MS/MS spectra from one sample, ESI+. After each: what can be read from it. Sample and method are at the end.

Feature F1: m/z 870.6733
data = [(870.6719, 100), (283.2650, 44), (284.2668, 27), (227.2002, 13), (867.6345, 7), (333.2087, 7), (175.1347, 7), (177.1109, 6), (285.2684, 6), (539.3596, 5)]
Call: No annotation. Eluted at 9.8 min.

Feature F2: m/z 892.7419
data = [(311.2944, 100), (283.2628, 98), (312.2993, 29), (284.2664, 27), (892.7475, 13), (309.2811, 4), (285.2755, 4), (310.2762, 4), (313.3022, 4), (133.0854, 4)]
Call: [M+NH4]+ of C50H98O11; probably CCCCCCCCCCCCCCCCCC(=O)OCCOCCOCCOCCOCCOCCOCCOCCOC(=O)CCCCCCCCCCCCCCC or a near isomer. (p = 0.72). Eluted at 9.8 min.
Peak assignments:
- 283.2628 C18H35O2+
- 311.2944 C20H39O2+
- 892.7475 C50H102NO11+ precursor
Structure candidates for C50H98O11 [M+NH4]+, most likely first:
- CCCCCCCCCCCCCCCCCC(=O)OCCOCCOCCOCCOCCOCCOCCOCCOC(=O)CCCCCCCCCCCCCCC: 72%
- other: 28%

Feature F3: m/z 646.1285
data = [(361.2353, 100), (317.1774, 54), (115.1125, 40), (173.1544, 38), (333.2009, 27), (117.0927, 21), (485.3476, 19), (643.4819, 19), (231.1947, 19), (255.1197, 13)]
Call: Low-mass fragments fit 173.1544 C10H21O2+, 115.1125 C7H15O+. Eluted at 9.7 min.

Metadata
Organism or sample type: Homo sapiens
Acquired on: maXis
Time: lab visit
Side: Left
Clinical group: transplant recipients, chronic illness
Method: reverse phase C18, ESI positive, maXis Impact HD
Material: hand skin swab
Treatment: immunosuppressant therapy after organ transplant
Extract: methanol 100%
Dataset: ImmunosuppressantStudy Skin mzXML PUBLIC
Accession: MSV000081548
